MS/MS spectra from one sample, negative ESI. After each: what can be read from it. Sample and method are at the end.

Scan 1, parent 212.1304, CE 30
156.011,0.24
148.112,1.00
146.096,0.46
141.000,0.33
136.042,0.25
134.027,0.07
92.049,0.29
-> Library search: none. No confident formula. Mass differences fit CH2O2 + H2O to 148.112. The spectrum may be mixed. tR 11.2 min.

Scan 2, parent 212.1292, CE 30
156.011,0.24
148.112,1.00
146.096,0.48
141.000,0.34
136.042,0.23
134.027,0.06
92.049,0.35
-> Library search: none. Tentative formulas, best first: C11H18NO3- (56% of fragment height). Top candidate: [M-H]- of C11H19NO3. Mass differences fit CH2O2 + H2O to 148.112. The spectrum may be mixed. tR 11.1 min.

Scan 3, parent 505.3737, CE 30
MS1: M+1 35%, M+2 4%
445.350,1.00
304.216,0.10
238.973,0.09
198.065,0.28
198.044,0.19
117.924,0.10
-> Tentative composition C27H53O8-. A better scan would help confirm this. Confidence 0.89. tR 11.1 min.

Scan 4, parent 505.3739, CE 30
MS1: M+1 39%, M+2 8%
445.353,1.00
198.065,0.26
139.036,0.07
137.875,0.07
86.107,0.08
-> Tentative composition C27H53O8-. A better scan would help confirm this. tR 11.2 min.

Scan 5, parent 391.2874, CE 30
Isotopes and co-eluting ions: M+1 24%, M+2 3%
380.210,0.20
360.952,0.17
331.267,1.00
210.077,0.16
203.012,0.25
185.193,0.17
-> Tentative composition C24H39O4-. tR 11.2 min.

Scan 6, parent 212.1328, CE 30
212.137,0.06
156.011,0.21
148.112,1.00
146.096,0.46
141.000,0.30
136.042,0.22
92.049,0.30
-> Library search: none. No confident formula. The spectrum may be mixed. tR 11.1 min.

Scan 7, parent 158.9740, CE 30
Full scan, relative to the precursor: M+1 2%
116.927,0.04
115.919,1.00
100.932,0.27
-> Reads as inorganic or metal-containing ion. Confidence 0.80. tR 11.1 min.

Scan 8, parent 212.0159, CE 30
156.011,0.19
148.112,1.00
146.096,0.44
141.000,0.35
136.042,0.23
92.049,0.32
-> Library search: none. No confident formula. The spectrum may be mixed. tR 11.2 min.

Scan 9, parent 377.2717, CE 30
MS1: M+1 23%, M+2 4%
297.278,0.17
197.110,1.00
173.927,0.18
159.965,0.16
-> Tentative composition C23H37O4-. Much of the strong signal is not assigned to this ion. tR 11.2 min.

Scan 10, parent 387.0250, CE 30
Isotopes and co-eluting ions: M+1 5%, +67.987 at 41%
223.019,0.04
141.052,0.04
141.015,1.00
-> Reads as salt cluster ion (C10H15O10Na4-). Confidence 0.79. tR 11.1 min.

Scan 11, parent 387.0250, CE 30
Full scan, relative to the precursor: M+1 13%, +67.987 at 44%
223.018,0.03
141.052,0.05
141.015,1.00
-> Reads as salt cluster ion (C10H15O10Na4-). Confidence 0.79. tR 11.2 min.

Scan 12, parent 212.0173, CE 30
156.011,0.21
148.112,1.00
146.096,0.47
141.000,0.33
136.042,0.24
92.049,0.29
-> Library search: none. No confident formula. The spectrum may be mixed. tR 11.2 min.

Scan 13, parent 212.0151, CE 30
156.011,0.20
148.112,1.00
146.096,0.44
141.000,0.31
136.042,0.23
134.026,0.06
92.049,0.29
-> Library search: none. No confident formula. The spectrum may be mixed. tR 11.1 min.

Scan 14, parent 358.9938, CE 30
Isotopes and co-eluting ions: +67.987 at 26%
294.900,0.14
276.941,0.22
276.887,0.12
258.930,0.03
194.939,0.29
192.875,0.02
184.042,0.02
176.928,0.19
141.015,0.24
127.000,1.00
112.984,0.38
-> Reads as salt cluster ion (C8H9O8F3Na3-). Confidence 0.96. tR 11.1 min.

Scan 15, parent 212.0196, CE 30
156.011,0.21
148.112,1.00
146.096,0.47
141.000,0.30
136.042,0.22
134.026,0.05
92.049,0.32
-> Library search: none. No confident formula. The spectrum may be mixed. tR 11.2 min.

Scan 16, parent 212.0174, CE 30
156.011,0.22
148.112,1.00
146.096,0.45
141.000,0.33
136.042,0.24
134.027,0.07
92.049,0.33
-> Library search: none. No confident formula. The spectrum may be mixed. tR 11.1 min.

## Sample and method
Organism or sample type: Homo sapiens
Instrument: Thermo Q Exactive Plus Orbitrap
Study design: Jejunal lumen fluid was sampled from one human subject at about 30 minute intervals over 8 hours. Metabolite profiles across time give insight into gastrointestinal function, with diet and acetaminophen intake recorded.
Material: jejunum lumen supernatant
Time: time point 1
Method: CSH, negative mode
Run details: factor: Time point 1
Project: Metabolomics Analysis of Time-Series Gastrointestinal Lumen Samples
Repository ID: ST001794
